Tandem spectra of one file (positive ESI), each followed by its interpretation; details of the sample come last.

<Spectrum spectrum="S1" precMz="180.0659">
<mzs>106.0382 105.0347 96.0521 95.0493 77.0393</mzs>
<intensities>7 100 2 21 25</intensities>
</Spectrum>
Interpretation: Ion formula C9H10NO3+; adduct and structure open. Another ion of the same compound would help confirm this. Observed at 82 s.

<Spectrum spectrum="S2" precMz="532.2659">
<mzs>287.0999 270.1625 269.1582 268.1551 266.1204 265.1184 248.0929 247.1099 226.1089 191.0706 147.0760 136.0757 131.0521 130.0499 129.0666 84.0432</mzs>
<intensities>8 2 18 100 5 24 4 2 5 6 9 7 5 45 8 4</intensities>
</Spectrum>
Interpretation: Small ions: 147.0760 C5H11N2O3+, 136.0757 C8H10NO+, 130.0499 C5H8NO3+, 129.0666 C5H9N2O2+. Observed at 92 s.

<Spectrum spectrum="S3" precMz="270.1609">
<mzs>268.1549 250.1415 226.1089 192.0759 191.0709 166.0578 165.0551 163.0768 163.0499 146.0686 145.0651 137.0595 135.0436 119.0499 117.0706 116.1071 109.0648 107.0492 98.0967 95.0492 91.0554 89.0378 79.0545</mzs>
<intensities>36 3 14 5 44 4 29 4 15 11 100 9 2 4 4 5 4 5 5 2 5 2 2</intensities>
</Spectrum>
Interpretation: Small ions: 116.1071 C6H14NO+, 107.0492 C7H7O+. Observed at 97 s.

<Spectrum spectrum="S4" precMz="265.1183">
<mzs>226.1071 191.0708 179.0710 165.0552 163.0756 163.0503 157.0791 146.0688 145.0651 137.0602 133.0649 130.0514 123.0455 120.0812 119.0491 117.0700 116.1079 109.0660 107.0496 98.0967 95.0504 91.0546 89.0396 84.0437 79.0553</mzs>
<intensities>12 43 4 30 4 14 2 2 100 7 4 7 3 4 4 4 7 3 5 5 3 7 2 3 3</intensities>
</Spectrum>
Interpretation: Ion C13H17N2O4+, likely [M+H]+ of C13H16N2O4; structure open. Estimated probability 0.74. Observed at 118 s.
Annotated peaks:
  91.0546: C7H7+ loss of C6H10N2O4
  98.0967: C6H12N+ loss of C7H5NO4
  107.0496: C7H7O+ loss of C6H10N2O3
  117.0700: C9H9+ loss of C4H8N2O4
  119.0491: C8H7O+ loss of C5H10N2O3
  137.0602: C8H9O2+ loss of C5H8N2O2
  145.0651: C10H9O+ loss of C3H8N2O3
  163.0503: C8H7N2O2+ loss of C5H10O2
  165.0552: C9H9O3+ loss of C4H8N2O
  191.0708: C11H11O3+ loss of C2H6N2O
  226.1071: C11H16NO4+ loss of C2HN

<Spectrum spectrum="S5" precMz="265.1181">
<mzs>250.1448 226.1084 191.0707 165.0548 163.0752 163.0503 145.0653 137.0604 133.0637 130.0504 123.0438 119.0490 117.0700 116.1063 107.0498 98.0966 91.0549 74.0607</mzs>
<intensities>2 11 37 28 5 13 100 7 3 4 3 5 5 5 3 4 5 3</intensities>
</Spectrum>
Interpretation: Ion C13H17N2O4+, likely [M+H]+ of C13H16N2O4; structure open. Estimated probability 0.74. Observed at 120 s.
Annotated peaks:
  91.0549: C7H7+ loss of C6H10N2O4
  98.0966: C6H12N+ loss of C7H5NO4
  117.0700: C9H9+ loss of C4H8N2O4
  119.0490: C8H7O+ loss of C5H10N2O3
  137.0604: C8H9O2+ loss of C5H8N2O2
  145.0653: C10H9O+ loss of C3H8N2O3
  163.0503: C8H7N2O2+ loss of C5H10O2
  163.0752: C10H11O2+ loss of C3H6N2O2
  165.0548: C9H9O3+ loss of C4H8N2O
  191.0707: C11H11O3+ loss of C2H6N2O
  226.1084: C11H16NO4+ loss of C2HN

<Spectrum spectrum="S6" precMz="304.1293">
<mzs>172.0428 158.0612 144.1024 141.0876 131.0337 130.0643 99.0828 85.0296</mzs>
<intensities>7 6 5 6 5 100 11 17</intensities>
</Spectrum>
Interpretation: Ion C15H18N3O4+, likely [M+H]+ of C15H17N3O4; structure open. This scan alone may not settle the call. Estimated probability 0.76. Observed at 141 s.
Structure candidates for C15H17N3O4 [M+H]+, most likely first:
  indol-3-ylacetylglutamine, NC(=O)CCC(NC(=O)Cc1c[nH]c2ccccc12)C(=O)O: 32%
  NC(=O)CCC(NC(=O)Cc1cc2ccccc2[nH]1)C(=O)O: 3%
  something else: 65%
Annotated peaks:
  130.0643: C9H8N+ loss of C6H10N2O4
  131.0337: C5H7O4+ loss of C10H11N3
  144.1024: C7H14NO2+ loss of C8H4N2O2

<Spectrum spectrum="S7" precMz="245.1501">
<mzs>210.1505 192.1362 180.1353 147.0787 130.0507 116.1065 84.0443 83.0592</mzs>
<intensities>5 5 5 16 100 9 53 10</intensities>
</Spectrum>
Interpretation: [M+H]+ of C11H20N2O4, probably hexanoylglutamine, CCCCCC(=O)NC(CCC(N)=O)C(=O)O. Estimated probability 0.77. Observed at 149 s.
Structure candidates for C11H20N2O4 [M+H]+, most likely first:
  hexanoylglutamine, CCCCCC(=O)NC(CCC(N)=O)C(=O)O: 77%
  something else: 23%
Annotated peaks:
  84.0443: C4H6NO+ loss of C7H15NO3
  116.1065: C6H14NO+ loss of C5H7NO3
  130.0507: C5H8NO3+ loss of C6H13NO

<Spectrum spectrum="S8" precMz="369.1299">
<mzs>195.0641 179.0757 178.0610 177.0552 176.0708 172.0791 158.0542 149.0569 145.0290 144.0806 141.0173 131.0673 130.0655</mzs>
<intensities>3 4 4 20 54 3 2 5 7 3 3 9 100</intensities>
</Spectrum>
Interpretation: Ion C16H21N2O8+, likely [M+NH4]+ of C16H17NO8; structure open. Estimated probability 0.78. Observed at 164 s.
Structure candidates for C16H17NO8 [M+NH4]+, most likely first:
  Indolylacetylglucuronide, O=C(Cc1c[nH]c2ccccc12)OC1OC(C(=O)O)C(O)C(O)C1O: 13%
  O=C(O)Cc1cn(C2OC(C(=O)O)C(O)C(O)C2O)c2ccccc12 (in silico): 4%
  something else: 83%
Annotated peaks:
  130.0655: C9H8N+
  145.0290: C9H5O2+
  176.0708: C10H10NO2+ loss of C6H11NO6
  177.0552: C10H9O3+ loss of C6H12N2O5

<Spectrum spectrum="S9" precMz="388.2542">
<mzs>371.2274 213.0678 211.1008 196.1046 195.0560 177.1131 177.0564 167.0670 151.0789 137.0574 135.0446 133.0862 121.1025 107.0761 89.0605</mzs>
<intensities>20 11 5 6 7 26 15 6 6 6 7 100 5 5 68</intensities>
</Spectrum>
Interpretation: [M+NH4]+ of C16H34O9; best candidate, uncertain: Octaethylene glycol, OCCOCCOCCOCCOCCOCCOCCOCCO. Estimated probability 0.60. Observed at 165 s.
Structure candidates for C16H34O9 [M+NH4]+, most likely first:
  Octaethylene glycol, OCCOCCOCCOCCOCCOCCOCCOCCO: 60%
  something else: 40%
Annotated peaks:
  89.0605: C4H9O2+
  133.0862: C6H13O3+
  135.0446: C8H7O2+
  177.1131: C8H17O4+
  371.2274: C16H35O9+ loss of NH3

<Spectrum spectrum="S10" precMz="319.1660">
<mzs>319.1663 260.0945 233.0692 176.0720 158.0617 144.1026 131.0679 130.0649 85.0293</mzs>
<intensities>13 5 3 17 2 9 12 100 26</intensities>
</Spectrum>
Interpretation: [M+H]+ of C17H22N2O4; best candidate, uncertain: C[N+](C)(C)CC(CC(=O)[O-])OC(=O)Cc1c[nH]c2ccccc12. Estimated probability 0.64. Observed at 169 s.
Structure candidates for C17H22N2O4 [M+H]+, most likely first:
  C[N+](C)(C)CC(CC(=O)[O-])OC(=O)Cc1c[nH]c2ccccc12: 64%
  something else: 36%
Annotated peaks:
  85.0293: C4H5O2+
  130.0649: C9H8N+ loss of C8H15NO4
  144.1026: C7H14NO2+ loss of C10H9NO2
  319.1663: C17H23N2O4+ precursor

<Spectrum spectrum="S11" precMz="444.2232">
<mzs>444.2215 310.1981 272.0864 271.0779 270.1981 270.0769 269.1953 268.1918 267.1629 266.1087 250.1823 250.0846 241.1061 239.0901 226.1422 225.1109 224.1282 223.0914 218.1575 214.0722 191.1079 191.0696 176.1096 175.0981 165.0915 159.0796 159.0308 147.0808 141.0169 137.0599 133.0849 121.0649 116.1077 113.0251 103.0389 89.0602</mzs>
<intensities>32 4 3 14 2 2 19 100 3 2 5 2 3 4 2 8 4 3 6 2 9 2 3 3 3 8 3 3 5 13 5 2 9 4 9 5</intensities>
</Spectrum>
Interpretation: Small ions: 137.0599 C8H9O2+, 116.1077 C6H14NO+, 103.0389 C4H7O3+. Observed at 174 s.

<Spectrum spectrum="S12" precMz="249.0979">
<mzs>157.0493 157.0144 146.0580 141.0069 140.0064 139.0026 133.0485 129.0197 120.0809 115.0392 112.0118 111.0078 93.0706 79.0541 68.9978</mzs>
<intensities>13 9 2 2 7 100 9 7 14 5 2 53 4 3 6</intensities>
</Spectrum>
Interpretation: Small ions: 120.0809 C8H10N+. Observed at 174 s.

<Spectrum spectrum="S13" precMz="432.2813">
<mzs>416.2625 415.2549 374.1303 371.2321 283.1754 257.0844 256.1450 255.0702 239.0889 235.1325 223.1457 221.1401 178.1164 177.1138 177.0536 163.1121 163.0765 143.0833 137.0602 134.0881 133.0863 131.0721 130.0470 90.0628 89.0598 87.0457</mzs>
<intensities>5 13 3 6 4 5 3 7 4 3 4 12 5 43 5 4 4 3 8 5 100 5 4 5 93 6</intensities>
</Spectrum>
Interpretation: [M+NH4]+ of C18H38O10; best candidate, uncertain: Nonaethylene glycol, OCCOCCOCCOCCOCCOCCOCCOCCOCCO. This scan alone may not settle the call. Estimated probability 0.63. Observed at 175 s.
Structure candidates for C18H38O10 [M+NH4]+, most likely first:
  Nonaethylene glycol, OCCOCCOCCOCCOCCOCCOCCOCCOCCO: 63%
  something else: 37%
Annotated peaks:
  89.0598: C4H9O2+
  133.0863: C6H13O3+
  137.0602: C8H9O2+
  283.1754: C12H27O7+ loss of C6H15NO3
  415.2549: C18H39O10+ loss of NH3

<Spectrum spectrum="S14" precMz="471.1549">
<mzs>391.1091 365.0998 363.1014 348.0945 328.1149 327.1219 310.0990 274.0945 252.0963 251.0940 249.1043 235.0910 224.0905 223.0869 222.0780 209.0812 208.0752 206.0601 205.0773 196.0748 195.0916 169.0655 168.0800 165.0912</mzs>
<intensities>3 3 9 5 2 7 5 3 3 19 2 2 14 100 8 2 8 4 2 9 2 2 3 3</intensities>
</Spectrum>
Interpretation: Tentative formulas, best first: C19H27N4O8S+ 0.12. Observed at 196 s.

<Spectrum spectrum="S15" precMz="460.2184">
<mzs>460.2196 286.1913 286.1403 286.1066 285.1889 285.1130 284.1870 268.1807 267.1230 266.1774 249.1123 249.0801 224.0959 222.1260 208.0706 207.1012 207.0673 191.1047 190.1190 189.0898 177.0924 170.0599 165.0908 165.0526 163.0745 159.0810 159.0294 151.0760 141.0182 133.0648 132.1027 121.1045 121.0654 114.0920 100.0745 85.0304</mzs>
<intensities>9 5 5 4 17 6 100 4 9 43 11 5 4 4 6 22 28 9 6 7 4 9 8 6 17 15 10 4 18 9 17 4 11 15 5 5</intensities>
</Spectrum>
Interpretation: Ion C21H34NO10+, likely [M+H]+ of C21H33NO10; structure open. Estimated probability 0.88. Observed at 201 s.
Annotated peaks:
  114.0920: C6H12NO+
  121.0654: C8H9O+
  132.1027: C6H14NO2+
  133.0648: C9H9O+
  141.0182: C6H5O4+
  151.0760: C9H11O2+
  159.0294: C6H7O5+
  159.0810: C11H11O+
  165.0908: C10H13O2+
  170.0599: C11H8NO+
  207.0673: C14H9NO+•
  207.1012: C12H15O3+
  249.1123: C14H17O4+
  267.1230: C14H19O5+ loss of C7H15NO5
  284.1870: C15H26NO4+ loss of C6H8O6
  460.2196: C21H34NO10+ precursor

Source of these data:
Species: Homo sapiens
Acquired on: maXis
Sample: treatment: storage in fridge for 24 hours; material: urine
Study: Urine Storage Study 5.16.22
MassIVE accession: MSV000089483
